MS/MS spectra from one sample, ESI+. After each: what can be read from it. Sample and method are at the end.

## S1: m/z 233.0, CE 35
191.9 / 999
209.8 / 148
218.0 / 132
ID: Likely inorganic or metal-containing ion. (p = 0.65). Retention 10.2 min.

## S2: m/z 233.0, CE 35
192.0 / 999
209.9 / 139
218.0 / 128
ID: Likely inorganic or metal-containing ion. A better scan would help confirm this. (p = 0.78). Retention 10.2 min.

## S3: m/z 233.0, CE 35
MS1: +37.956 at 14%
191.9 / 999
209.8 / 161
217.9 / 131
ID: Likely inorganic or metal-containing ion. (p = 0.80). Retention 10.3 min.

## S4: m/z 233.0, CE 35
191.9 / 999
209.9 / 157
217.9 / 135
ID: Likely inorganic or metal-containing ion. A better scan would help confirm this. (p = 0.78). Retention 10.3 min.

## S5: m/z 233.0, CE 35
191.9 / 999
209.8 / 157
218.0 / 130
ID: Likely inorganic or metal-containing ion. A better scan would help confirm this. (p = 0.78). Retention 10.3 min.

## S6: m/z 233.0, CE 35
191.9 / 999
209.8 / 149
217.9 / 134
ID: Likely inorganic or metal-containing ion. A better scan would help confirm this. (p = 0.78). Retention 10.4 min.

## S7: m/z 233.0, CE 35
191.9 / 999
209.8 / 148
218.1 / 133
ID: Likely inorganic or metal-containing ion. (p = 0.65). Retention 10.4 min.

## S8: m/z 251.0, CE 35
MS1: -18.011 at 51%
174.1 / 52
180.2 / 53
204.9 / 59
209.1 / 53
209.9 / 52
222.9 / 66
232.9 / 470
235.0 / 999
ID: Likely inorganic or metal-containing ion. (p = 0.65). Retention 10.4 min.

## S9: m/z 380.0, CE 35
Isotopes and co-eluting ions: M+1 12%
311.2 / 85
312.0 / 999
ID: Likely inorganic or metal-containing ion. A better scan would help confirm this. (p = 0.78). Retention 10.4 min.

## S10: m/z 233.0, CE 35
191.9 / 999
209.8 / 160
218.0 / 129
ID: Likely inorganic or metal-containing ion. (p = 0.65). Retention 10.4 min.

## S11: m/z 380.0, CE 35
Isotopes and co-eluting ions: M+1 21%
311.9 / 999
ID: Likely inorganic or metal-containing ion. A better scan would help confirm this. (p = 0.78). Retention 10.5 min.

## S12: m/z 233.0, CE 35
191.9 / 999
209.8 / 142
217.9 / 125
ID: Likely inorganic or metal-containing ion. (p = 0.65). Retention 10.5 min.

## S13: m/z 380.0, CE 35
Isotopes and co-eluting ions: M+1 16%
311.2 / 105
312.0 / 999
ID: Likely inorganic or metal-containing ion. (p = 0.80). Retention 10.5 min.

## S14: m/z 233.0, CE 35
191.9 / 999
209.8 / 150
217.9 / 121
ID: Likely inorganic or metal-containing ion. (p = 0.65). Retention 10.5 min.

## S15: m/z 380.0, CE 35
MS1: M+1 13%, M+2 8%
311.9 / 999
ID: Likely inorganic or metal-containing ion. A better scan would help confirm this. (p = 0.78). Retention 10.5 min.

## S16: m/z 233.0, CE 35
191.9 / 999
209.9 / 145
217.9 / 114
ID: Likely inorganic or metal-containing ion. A better scan would help confirm this. (p = 0.78). Retention 10.5 min.

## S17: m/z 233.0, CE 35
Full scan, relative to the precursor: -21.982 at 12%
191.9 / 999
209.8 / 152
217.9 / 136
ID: Likely inorganic or metal-containing ion. A better scan would help confirm this. (p = 0.78). Retention 10.5 min.

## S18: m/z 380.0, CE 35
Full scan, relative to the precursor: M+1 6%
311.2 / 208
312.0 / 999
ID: Likely inorganic or metal-containing ion. A better scan would help confirm this. (p = 0.78). Retention 10.5 min.

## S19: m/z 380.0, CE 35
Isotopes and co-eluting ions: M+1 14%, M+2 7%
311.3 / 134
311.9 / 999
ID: Likely inorganic or metal-containing ion. A better scan would help confirm this. (p = 0.78). Retention 10.6 min.

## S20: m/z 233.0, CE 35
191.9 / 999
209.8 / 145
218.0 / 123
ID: Likely inorganic or metal-containing ion. A better scan would help confirm this. (p = 0.78). Retention 10.6 min.

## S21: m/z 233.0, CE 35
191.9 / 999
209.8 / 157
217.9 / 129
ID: Likely inorganic or metal-containing ion. (p = 0.65). Retention 10.6 min.

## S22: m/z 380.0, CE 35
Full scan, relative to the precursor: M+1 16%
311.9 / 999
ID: Likely inorganic or metal-containing ion. A better scan would help confirm this. (p = 0.78). Retention 10.6 min.

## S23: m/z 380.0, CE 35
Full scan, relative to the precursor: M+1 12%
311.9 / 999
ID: Likely inorganic or metal-containing ion. A better scan would help confirm this. (p = 0.78). Retention 10.7 min.

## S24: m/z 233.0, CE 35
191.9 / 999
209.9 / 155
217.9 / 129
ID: Likely inorganic or metal-containing ion. A better scan would help confirm this. (p = 0.78). Retention 10.7 min.

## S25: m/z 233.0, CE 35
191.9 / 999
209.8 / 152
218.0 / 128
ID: Likely inorganic or metal-containing ion. A better scan would help confirm this. (p = 0.78). Retention 10.7 min.

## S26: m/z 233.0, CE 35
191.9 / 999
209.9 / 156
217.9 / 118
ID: Likely inorganic or metal-containing ion. A better scan would help confirm this. (p = 0.78). Retention 10.7 min.

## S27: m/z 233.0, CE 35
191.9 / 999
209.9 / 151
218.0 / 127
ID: Likely inorganic or metal-containing ion. A better scan would help confirm this. (p = 0.78). Retention 10.8 min.

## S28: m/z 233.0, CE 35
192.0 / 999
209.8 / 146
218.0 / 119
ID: Likely inorganic or metal-containing ion. (p = 0.65). Retention 10.8 min.

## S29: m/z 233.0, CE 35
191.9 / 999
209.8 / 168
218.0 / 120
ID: Likely inorganic or metal-containing ion. (p = 0.65). Retention 10.8 min.

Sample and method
Mass spectrometer: LTQ-FT (Thermo Fisher Scientific)
Sample: blank injection
Study: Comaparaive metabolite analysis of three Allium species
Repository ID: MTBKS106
